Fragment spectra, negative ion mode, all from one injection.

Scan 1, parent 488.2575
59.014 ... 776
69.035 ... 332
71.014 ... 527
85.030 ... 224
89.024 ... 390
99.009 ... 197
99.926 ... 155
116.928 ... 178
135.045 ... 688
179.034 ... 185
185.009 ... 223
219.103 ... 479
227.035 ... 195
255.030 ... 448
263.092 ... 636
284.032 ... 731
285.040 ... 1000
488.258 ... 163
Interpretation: Ion formula probably C24H39O10-. What was isolated is the M+1 isotope of that ion.

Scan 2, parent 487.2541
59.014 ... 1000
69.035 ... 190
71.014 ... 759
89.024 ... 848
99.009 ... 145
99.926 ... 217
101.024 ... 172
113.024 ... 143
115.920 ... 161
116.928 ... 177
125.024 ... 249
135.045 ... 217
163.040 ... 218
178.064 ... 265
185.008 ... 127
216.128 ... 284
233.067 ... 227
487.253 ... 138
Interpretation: Peaks explained: 89.024 C3H5O3-, 59.014 C2H3O2-. Likely formula C24H40O10 ([M-H]-, ion C24H39O10-).

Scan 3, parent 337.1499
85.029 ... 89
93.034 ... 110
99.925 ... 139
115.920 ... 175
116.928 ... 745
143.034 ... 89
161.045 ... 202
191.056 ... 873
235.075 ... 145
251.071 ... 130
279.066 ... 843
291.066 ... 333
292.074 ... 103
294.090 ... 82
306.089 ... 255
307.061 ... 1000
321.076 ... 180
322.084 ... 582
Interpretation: Ion formula C14H25O9-; adduct and structure open. This ion alone may not settle the call. Much of the strong signal is not assigned to this ion.

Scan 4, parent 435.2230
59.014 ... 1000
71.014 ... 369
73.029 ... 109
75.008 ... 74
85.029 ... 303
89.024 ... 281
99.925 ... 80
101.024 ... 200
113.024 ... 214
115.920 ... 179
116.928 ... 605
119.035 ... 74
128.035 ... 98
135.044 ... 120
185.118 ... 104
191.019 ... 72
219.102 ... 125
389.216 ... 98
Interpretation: Peaks explained: 89.024 C3H5O3-, 85.029 C4H5O2-, 71.014 C3H3O2-, 59.014 C2H3O2-. Ion formula probably C20H35O10-.

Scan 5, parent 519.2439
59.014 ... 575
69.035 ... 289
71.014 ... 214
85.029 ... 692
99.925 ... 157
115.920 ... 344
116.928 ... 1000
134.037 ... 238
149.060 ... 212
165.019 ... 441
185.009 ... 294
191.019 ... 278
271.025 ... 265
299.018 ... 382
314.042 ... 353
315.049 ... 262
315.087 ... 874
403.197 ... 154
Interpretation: Main product ions: 185.009 C7H5O6-, 165.019 C8H5O4-, 85.029 C4H5O2-, 59.014 C2H3O2-. Ion formula probably C24H39O12-.

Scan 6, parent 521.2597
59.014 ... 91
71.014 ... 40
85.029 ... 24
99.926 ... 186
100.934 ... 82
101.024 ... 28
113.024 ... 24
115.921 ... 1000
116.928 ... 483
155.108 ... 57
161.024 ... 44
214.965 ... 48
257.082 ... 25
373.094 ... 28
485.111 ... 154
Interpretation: Ion formula C24H41O12-; adduct and structure open. This ion alone may not settle the call. Much of the strong signal is not assigned to this ion.

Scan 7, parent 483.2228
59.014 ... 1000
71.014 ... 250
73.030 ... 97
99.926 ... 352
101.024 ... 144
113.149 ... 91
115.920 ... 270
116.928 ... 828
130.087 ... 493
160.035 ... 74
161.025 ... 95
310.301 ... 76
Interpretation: Assigned ions: 101.024 C4H5O3-, 71.014 C3H3O2-, 59.014 C2H3O2-. Ion formula probably C24H35O10-. Much of the strong signal is not assigned to this ion.

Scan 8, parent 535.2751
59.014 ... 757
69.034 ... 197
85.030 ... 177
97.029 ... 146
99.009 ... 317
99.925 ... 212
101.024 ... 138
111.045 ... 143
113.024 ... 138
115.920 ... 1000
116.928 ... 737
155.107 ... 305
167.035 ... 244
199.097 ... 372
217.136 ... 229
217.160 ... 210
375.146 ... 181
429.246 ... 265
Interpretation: Fragments with one fitting formula: 155.107 C9H15O2-, 113.024 C5H5O3-, 111.045 C6H7O2-, 99.009 C4H3O3-, 97.029 C5H5O2-, 85.030 C4H5O2-, 69.034 C4H5O-, 59.014 C2H3O2-. No formula scored well. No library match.

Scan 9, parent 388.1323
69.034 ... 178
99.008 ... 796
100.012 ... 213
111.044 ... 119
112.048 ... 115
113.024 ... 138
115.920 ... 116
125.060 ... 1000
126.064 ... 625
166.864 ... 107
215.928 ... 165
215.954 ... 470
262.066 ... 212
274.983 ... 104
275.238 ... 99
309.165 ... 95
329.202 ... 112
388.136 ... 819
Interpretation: Ion formula C17H23O10-; adduct and structure open. Likely class: Organooxygen compounds. What was isolated is the M+1 isotope of that ion.

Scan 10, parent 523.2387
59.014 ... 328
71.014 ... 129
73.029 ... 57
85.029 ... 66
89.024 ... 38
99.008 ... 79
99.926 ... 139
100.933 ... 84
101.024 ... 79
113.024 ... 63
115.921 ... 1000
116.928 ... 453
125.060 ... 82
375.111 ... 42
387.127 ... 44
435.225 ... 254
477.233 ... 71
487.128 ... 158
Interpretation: Fragment formulas: 125.060 C7H9O2-, 71.014 C3H3O2-, 59.014 C2H3O2-. Ion formula probably C23H39O13-. Much of the strong signal is not assigned to this ion.

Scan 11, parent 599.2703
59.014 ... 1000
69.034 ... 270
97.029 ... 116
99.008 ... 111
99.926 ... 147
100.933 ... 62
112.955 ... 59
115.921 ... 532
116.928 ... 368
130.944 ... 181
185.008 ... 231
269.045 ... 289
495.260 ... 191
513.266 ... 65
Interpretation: Fragments with one fitting formula: 99.008 C4H3O3-, 97.029 C5H5O2-, 69.034 C4H5O-, 59.014 C2H3O2-. No formula scored well. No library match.

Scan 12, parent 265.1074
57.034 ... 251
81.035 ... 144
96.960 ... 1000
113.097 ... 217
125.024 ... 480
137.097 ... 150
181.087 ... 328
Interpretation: Likely formula C14H18O5 ([M-H]-, ion C14H17O5-). Likely class: Organooxygen compounds.
Possible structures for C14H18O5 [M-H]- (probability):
- 1-(3-acetyl-2,4,6-trihydroxyphenyl)-4-methylpentan-1-one, CC(=O)c1c(O)cc(O)c(C(=O)CCC(C)C)c1O (0.07)
- CCCCCC(=O)CC(=O)c1c(O)cc(C)oc1=O (in silico) (0.04)
- other (0.89)

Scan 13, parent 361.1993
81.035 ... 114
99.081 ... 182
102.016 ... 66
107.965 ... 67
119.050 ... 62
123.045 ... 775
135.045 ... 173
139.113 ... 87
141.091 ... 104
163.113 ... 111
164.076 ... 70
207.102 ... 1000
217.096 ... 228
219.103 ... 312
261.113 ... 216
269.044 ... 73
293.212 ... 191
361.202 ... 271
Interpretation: Main product ions: 261.113 C15H17O4-, 219.103 C13H15O3-, 207.102 C12H15O3-, 135.045 C8H7O2-, 123.045 C7H7O2-, 99.081 C6H11O-. Ion formula probably C21H29O5-.
